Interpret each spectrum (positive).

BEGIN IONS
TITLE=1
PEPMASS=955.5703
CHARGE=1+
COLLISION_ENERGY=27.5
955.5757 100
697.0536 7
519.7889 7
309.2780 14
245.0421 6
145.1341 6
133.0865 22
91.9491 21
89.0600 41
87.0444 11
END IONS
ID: [M+K]+ of C56H84O10; best candidate, uncertain: CC(C)(C)c1cc(CCC(=O)OCC(CO)(COC(=O)CCc2cc(C(C)(C)C)c(O)c(C(C)(C)C)c2)COC(=O)CCc2cc(C(C)(C)C)c(O)c(C(C)(C)C)c2)cc(C(C)(C)C)c1O. This ion alone may not settle the call. RT 5.3 min.

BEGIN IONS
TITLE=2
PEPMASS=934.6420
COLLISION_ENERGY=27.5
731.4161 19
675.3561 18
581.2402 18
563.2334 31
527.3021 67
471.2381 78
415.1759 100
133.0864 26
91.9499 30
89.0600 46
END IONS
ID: [M+NH4]+ of C56H84O10; best candidate, uncertain: CC(C)(C)c1cc(CCC(=O)OCC(CO)(COC(=O)CCc2cc(C(C)(C)C)c(O)c(C(C)(C)C)c2)COC(=O)CCc2cc(C(C)(C)C)c(O)c(C(C)(C)C)c2)cc(C(C)(C)C)c1O. This scan alone may not settle the call. RT 5.3 min.
Structure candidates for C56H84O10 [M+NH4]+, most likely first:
  CC(C)(C)c1cc(CCC(=O)OCC(CO)(COC(=O)CCc2cc(C(C)(C)C)c(O)c(C(C)(C)C)c2)COC(=O)CCc2cc(C(C)(C)C)c(O)c(C(C)(C)C)c2)cc(C(C)(C)C)c1O, p=64%
  none of these, p=36%

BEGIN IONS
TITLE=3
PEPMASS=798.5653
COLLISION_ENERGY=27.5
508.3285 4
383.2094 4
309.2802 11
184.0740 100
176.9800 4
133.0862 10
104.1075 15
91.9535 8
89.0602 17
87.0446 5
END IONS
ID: Main product ions: 309.2802 C20H37O2+, 184.0740 C5H15NO4P+, 104.1075 C5H14NO+. Ion C44H81NO9P+, likely [M+H]+ of C44H80NO9P; structure open. Class: Glycerophospholipids. RT 5.4 min.

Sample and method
Source: Mus musculus
Mass spectrometer: Thermo Q Exactive Orbitrap
Study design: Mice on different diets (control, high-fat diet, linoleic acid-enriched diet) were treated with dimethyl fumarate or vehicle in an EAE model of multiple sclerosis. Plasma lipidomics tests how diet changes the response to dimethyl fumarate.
Medium: high-fat diet
Material: blood plasma
Treatment: vehicle
This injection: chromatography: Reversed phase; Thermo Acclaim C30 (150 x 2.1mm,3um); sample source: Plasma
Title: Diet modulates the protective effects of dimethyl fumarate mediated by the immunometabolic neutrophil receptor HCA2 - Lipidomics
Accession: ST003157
